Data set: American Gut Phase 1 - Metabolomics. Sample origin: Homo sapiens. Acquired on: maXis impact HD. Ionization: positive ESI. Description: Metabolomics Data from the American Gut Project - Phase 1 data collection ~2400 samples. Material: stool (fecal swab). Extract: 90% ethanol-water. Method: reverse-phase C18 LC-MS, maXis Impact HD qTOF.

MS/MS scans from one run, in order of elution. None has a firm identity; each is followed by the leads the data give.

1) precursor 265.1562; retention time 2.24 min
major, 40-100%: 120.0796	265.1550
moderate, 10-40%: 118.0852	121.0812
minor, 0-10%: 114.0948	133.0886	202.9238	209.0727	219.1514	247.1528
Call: Small ions: 118.0852 C5H12NO2+.

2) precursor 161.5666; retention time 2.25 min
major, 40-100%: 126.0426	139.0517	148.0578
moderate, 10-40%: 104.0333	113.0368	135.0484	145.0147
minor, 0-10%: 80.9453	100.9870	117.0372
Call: Unknown.

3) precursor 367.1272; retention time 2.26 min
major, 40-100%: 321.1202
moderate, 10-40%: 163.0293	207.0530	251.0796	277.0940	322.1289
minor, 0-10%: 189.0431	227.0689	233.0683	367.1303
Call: Best ion formula, uncertain: C20H19N2O5+. This scan alone may not settle the call.

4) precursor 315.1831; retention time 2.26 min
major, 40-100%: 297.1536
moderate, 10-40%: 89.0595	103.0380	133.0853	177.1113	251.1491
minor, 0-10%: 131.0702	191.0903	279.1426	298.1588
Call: Reads as magnesium adduct ion (MgC15H31O3S+).

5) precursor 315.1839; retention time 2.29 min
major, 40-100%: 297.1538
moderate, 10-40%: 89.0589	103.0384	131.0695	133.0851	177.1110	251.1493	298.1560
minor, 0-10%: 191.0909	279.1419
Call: Reads as magnesium adduct ion (MgC15H31O3S+).

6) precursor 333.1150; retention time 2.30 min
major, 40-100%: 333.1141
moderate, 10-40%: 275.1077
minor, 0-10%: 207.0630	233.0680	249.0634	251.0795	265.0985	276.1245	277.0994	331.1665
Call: Best ion formula, uncertain: C12H22NaO9+.
Peak formulas, by exact mass: 275.1077 C10H20NaO7+ | 333.1141 C12H22NaO9+ (precursor)

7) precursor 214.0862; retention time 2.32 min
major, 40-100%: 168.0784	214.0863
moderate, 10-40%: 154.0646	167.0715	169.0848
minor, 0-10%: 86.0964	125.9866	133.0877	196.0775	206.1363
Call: Composition C13H12NO2+; not identified further. This scan alone may not settle the call.

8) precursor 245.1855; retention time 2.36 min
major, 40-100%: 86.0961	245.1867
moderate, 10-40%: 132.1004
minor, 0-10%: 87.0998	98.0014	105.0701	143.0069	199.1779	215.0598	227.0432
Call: Small ions: 86.0961 C5H12N+. Ranked ion formulas (unconfirmed): C12H25N2O3+, score 0.46. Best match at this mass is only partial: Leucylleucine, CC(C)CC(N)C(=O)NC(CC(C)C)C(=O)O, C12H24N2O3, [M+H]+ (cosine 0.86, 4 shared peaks).

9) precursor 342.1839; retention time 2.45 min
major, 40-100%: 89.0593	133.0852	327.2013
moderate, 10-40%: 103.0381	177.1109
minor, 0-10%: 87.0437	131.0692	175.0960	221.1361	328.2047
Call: Reads as magnesium adduct ion (MgC18H28N3S+).

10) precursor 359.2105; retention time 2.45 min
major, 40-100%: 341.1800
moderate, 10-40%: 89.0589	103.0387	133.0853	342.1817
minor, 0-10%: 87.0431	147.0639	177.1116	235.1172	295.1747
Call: Reads as magnesium adduct ion (MgC17H35O4S+).

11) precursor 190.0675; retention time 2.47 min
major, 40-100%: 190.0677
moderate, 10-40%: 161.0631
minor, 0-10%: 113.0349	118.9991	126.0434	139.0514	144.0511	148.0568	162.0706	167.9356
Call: Losses from the precursor: C2H2O to 148.0568.

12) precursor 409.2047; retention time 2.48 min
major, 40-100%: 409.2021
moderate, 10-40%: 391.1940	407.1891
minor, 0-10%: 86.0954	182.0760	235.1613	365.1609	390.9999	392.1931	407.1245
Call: Losses from the precursor: H2O to 391.1940. Small ions: 86.0954 C5H12N+. Ranked ion formulas (unconfirmed): C23H29N4OS+, score 0.20.

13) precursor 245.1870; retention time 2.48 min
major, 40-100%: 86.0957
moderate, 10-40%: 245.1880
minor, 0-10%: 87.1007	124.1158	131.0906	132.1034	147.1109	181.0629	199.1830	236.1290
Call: Likely formula C12H24N2O3 ([M+H]+, ion C12H25N2O3+). Likely class: Carboxylic acids and derivatives. This scan alone may not settle the call.
Peak formulas, by exact mass: 86.0957 C5H12N+
Ranked candidates for C12H24N2O3 [M+H]+: 23% Leucylleucine, CC(C)CC(N)C(=O)NC(CC(C)C)C(=O)O | 13% H-Leu-Ile-OH, CCC(C)C(NC(=O)C(N)CC(C)C)C(=O)O | 5% 2-(2-aminohexanoylamino)-4-methylpentanoic acid, CCCCC(N)C(=O)NC(CC(C)C)C(=O)O | 5% H-Ile-Leu-OH, CCC(C)C(N)C(=O)NC(CC(C)C)C(=O)O | 54% something else

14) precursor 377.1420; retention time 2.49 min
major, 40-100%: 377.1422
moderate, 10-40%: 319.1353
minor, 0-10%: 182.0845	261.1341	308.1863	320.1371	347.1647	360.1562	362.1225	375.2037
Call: Best ion formula, uncertain: C14H26NaO10+. This scan alone may not settle the call.

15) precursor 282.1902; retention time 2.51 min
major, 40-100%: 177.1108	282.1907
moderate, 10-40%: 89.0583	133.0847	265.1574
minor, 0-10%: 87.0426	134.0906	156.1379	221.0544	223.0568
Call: Best ion formula, uncertain: C12H28NO6+.

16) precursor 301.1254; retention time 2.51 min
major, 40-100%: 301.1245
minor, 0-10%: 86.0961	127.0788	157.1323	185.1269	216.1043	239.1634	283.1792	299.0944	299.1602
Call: Small ions: 86.0961 C5H12N+.

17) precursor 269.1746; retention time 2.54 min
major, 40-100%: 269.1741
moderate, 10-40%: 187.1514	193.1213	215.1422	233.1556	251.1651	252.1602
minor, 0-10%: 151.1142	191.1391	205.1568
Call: Composition C15H25O4+; not identified further.

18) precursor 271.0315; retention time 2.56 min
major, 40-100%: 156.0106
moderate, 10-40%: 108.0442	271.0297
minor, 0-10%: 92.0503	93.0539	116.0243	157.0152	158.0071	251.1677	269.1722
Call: Best structure, with high confidence: sulfamethizole, Cc1nnc(NS(=O)(=O)c2ccc(N)cc2)s1 (C9H10N4O2S2, [M+H]+). This scan alone may not settle the call.
Peak formulas, by exact mass: 108.0442 C6H6NO+ | 156.0106 C6H6NO2S+ | 271.0297 C9H11N4O2S2+ (precursor)
Ranked candidates for C9H10N4O2S2 [M+H]+: 93% sulfamethizole, Cc1nnc(NS(=O)(=O)c2ccc(N)cc2)s1 | 7% something else

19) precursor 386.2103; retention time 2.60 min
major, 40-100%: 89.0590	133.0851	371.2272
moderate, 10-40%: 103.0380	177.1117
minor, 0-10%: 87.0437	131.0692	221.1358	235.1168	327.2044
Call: Reads as magnesium adduct ion (MgC13H34N2O9+). This scan alone may not settle the call.

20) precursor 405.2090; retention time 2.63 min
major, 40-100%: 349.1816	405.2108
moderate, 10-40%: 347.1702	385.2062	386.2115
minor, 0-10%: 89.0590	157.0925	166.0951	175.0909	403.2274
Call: Small ions: 89.0590 C4H9O2+.

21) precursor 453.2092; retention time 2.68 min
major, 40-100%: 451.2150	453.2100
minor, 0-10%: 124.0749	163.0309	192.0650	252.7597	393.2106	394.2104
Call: Composition C18H38KO10+; not identified further. This ion alone may not settle the call.

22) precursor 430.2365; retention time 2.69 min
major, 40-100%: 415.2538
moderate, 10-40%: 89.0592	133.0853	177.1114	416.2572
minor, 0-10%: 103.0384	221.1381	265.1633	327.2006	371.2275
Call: Small ions: 103.0384 C4H7O3+, 89.0592 C4H9O2+.

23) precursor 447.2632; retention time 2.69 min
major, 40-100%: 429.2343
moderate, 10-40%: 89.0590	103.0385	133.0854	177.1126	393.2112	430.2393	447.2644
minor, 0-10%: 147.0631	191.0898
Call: Small ions: 133.0854 C6H13O3+, 103.0385 C4H7O3+, 89.0590 C4H9O2+.

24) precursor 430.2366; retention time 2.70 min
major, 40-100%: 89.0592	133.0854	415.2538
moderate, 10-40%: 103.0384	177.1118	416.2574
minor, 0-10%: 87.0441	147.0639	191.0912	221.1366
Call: Small ions: 133.0854 C6H13O3+, 103.0384 C4H7O3+, 89.0592 C4H9O2+, 87.0441 C4H7O2+.

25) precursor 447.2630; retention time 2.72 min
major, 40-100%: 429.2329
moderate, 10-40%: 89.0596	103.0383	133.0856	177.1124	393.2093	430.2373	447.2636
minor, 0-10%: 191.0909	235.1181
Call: Small ions: 133.0856 C6H13O3+, 103.0383 C4H7O3+, 89.0596 C4H9O2+.

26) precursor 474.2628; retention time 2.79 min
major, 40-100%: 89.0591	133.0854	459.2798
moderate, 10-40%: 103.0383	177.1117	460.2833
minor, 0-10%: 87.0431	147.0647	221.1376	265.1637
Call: Small ions: 133.0854 C6H13O3+, 103.0383 C4H7O3+, 89.0591 C4H9O2+.

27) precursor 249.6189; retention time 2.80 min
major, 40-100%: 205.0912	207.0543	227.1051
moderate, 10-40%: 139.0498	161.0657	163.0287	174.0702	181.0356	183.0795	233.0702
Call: Unassigned.

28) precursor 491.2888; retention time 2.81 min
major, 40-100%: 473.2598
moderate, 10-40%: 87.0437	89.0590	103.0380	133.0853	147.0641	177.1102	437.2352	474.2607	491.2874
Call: Best ion formula, uncertain: C28H44O5P+. The call may need more than this one scan.

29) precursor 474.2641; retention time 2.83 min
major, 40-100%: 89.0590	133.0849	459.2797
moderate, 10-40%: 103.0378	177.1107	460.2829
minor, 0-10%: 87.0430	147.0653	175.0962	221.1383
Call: Small ions: 103.0378 C4H7O3+, 89.0590 C4H9O2+, 87.0430 C4H7O2+.

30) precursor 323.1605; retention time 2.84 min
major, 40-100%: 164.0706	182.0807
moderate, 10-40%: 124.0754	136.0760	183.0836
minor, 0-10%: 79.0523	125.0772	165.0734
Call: Best ion formula, uncertain: C16H23N2O5+.
Peak formulas, by exact mass: 124.0754 C7H10NO+ | 136.0760 C8H10NO+ | 164.0706 C9H10NO2+ | 182.0807 C9H12NO3+

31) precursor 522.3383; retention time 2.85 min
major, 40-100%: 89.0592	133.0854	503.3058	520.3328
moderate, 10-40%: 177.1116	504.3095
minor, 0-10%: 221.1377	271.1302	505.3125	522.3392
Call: Small ions: 133.0854 C6H13O3+, 89.0592 C4H9O2+.

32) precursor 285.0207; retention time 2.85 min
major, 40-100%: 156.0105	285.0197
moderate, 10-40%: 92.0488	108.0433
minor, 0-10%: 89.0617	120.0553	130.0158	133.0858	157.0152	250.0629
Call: [M+H]+ of C10H9ClN4O2S, probably Sulfachloropyridazine, Nc1ccc(S(=O)(=O)Nc2ccc(Cl)nn2)cc1.
Peak formulas, by exact mass: 92.0488 C6H6N+ | 108.0433 C6H6NO+ | 120.0553 C6H6N3+ | 156.0105 C6H6NO2S+ | 285.0197 C10H10ClN4O2S+ (precursor)
Ranked candidates for C10H9ClN4O2S [M+H]+: 90% Sulfachloropyridazine, Nc1ccc(S(=O)(=O)Nc2ccc(Cl)nn2)cc1 | 4% Sulfaclozine, Nc1ccc(S(=O)(=O)Nc2cncc(Cl)n2)cc1 | 6% something else

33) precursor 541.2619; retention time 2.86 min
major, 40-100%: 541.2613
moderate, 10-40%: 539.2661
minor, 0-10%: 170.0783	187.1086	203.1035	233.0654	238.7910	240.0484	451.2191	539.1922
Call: Best ion formula, uncertain: C22H46KO12+. This ion alone may not settle the call.

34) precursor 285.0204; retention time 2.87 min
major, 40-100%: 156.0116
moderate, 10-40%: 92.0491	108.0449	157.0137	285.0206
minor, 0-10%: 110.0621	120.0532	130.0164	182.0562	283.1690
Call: Tentatively Sulfachloropyridazine, Nc1ccc(S(=O)(=O)Nc2ccc(Cl)nn2)cc1 (C10H9ClN4O2S, [M+H]+). This scan alone may not settle the call.
Peak formulas, by exact mass: 92.0491 C6H6N+ | 108.0449 C6H6NO+ | 156.0116 C6H6NO2S+ | 285.0206 C10H10ClN4O2S+ (precursor)
Ranked candidates for C10H9ClN4O2S [M+H]+: 54% Sulfachloropyridazine, Nc1ccc(S(=O)(=O)Nc2ccc(Cl)nn2)cc1 | 33% Sulfaclozine, Nc1ccc(S(=O)(=O)Nc2cncc(Cl)n2)cc1 | 13% something else
